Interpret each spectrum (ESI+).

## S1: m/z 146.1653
[72.081, 999] (C4H10N+ (*CCCCN))
[84.081, 491]
[86.096, 329] (C5H12N+ (C2H8N2 lost))
[84.044, 268]
[112.112, 237]
[130.086, 198]
[129.139, 180] (C7H17N2+ (NH3 lost))
[146.165, 170] (precursor)
[100.112, 115] (C6H14N+ (CH6N2 lost))
[124.015, 105]
-> [M+H]+ of C7H19N3, probably spermidine, NCCCCNCCCN. Class: Organonitrogen compounds. This scan alone may not settle the call. It comes off at 78 s.
Ranked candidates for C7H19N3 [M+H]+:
spermidine, NCCCCNCCCN (80%)
other (20%)

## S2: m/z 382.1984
[173.131, 999]
[136.076, 487] (C8H10NO+)
[110.071, 486] (C5H8N3+)
[120.081, 415] (C8H10N+)
[72.081, 407] (C4H10N+)
[201.124, 324] (C9H17N2O3+ (C9H11NO3 lost))
[70.066, 305] (C4H8N+)
[101.072, 212] (C4H9N2O+)
[86.097, 209] (C5H12N+)
[174.134, 173]
-> Composition C18H28N3O6+; not identified further. This scan alone may not settle the call. It comes off at 74 s.

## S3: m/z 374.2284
[86.096, 999] (C5H12N+)
[199.181, 291] (C11H23N2O+ (C6H9NO5 lost))
[72.081, 168] (C4H10N+)
[227.175, 118] (C12H23N2O2+ (C5H9NO4 lost))
[70.065, 111] (C4H8N+)
[217.082, 93] (C8H13N2O5+ (C9H19NO lost))
[132.102, 89] (C6H14NO2+)
[148.061, 84] (C5H10NO4+)
[147.077, 79] (C5H11N2O3+)
[84.045, 69] (C4H6NO+)
-> C17H32N3O6+; most likely C17H31N3O6 as [M+H]+. No structure assigned. It comes off at 73 s.
Ranked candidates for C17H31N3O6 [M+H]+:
Leu-Leu-Glu, CC(C)CC(N)C(=O)NC(CC(C)C)C(=O)NC(CCC(=O)O)C(=O)O (11%)
Ile-Leu-Glu, CCC(C)C(N)C(=O)NC(CC(C)C)C(=O)NC(CCC(=O)O)C(=O)O (6%)
Ile-Ile-Glu, CCC(C)C(N)C(=O)NC(C(=O)NC(CCC(=O)O)C(=O)O)C(C)CC (4%)
other (79%)

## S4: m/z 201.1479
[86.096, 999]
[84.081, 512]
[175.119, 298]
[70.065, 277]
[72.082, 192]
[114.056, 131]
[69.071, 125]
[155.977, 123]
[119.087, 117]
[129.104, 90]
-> Fragments with one fitting formula: 69.071 C5H9+. No confident formula. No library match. It comes off at 75 s.

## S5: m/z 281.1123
[120.081, 999] (C8H10N+ (C5H7NO5 lost))
[86.096, 766] (C5H12N+ (C8H5NO5 lost))
[166.086, 504] (C9H12NO2+ (C4H5NO3 lost))
[128.107, 389] (C7H14NO+ (C6H3NO4 lost))
[160.079, 346]
[72.081, 316] (C4H10N+)
[70.065, 247] (C4H8N+)
[84.082, 220] (C5H10N+ (C8H7NO5 lost))
[136.076, 185] (C8H10NO+ (C5H7NO4 lost))
[126.024, 158]
-> [M+H]+ of C13H16N2O5; a weak lead is Asp-Phe, NC(CC(=O)O)C(=O)NC(Cc1ccccc1)C(=O)O or something close to it. Class: Carboxylic acids and derivatives. It comes off at 74 s.
Ranked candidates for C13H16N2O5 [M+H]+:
Asp-Phe, NC(CC(=O)O)C(=O)NC(Cc1ccccc1)C(=O)O (56%)
H-phe-asp-oh, NC(Cc1ccccc1)C(=O)NC(CC(=O)O)C(=O)O (4%)
other (40%)

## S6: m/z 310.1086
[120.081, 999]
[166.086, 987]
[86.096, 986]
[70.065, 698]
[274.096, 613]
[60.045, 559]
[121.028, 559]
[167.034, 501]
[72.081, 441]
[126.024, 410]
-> Fragments with one fitting formula: 120.081 C8H10N+, 86.096 C5H12N+, 72.081 C4H10N+, 70.065 C4H8N+, 60.045 C2H6NO+. Possible markers: 120.081 (phenylalanine immonium), 86.096 (leucine or isoleucine immonium), 70.065 (proline immonium). No confident formula. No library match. It comes off at 77 s.

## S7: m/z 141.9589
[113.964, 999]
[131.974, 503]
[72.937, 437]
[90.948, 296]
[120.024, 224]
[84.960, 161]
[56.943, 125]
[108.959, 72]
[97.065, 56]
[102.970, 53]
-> Reads as inorganic or metal-containing ion. It comes off at 72 s.

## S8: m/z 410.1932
[136.076, 999] (C8H10NO+)
[86.096, 582] (C5H12N+)
[249.159, 509] (C14H21N2O2+ (C5H7NO5 lost))
[72.081, 291] (C4H10N+)
[120.081, 227] (C8H10N+)
[182.084, 98]
[70.066, 94] (C4H8N+)
[201.126, 91]
[277.156, 84] (C15H21N2O3+ (C4H7NO4 lost))
[137.080, 52]
-> C19H28N3O7+; most likely C19H27N3O7 as [M+H]+. No structure assigned. Class: Polypeptides. It comes off at 77 s.
Ranked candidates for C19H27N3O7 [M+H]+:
Leu-Tyr-Asp, CC(C)CC(N)C(=O)NC(Cc1ccc(O)cc1)C(=O)NC(CC(=O)O)C(=O)O (25%)
Ile-Tyr-Asp, CCC(C)C(N)C(=O)NC(Cc1ccc(O)cc1)C(=O)NC(CC(=O)O)C(=O)O (6%)
other (69%)

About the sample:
Organism or sample type: Mus musculus
MS platform: Q-Exactive
Preparation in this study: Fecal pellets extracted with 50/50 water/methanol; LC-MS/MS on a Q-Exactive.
Medium: high-fat diet
Dose: 4 weeks
Material: feces
Treatment: intermittent hypoxia (IHH)
Latitude and longitude as deposited: 32.84 N, 117.26 W
Cage: 10
Setting: In chamber
Genotype: LDLR knockout
Time: collection 5
Extract: 50/50 water/methanol
Title: Mouse Fecal Metabolites
